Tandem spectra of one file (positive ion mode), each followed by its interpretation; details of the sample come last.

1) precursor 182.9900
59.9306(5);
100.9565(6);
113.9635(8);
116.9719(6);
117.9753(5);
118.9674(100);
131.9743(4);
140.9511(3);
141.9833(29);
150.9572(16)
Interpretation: Reads as inorganic or metal-containing ion. Elutes at 7.7 min.

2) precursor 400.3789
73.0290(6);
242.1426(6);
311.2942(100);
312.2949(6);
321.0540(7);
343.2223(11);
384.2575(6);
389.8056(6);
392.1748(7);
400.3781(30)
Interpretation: Ion formula C24H50NO3+; adduct and structure open. A better scan would help confirm this. Elutes at 7.7 min.

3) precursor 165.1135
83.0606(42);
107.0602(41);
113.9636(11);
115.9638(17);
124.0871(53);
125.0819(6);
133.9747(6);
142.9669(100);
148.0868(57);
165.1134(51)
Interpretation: Losses from the precursor: NH3 to 148.0868. Fragments: 148.0868 C8H10N3+, 124.0871 C6H10N3+, 83.0606 C4H7N2+. Ion formula probably C8H13N4+. Elutes at 7.7 min.

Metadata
Sample origin: Homo sapiens
Mass spectrometer: Q Exactive
Sample metadata: time: Visit1; sampling clock time: 8:05; extract: methanol-water (4:1); method: C18 positive mode Q Exactive; material: blood plasma; clinical group: healthy baseline
Project: ONR Primary - Human-Plasma
Tags: GNPS, metabolomics, sleep, humans
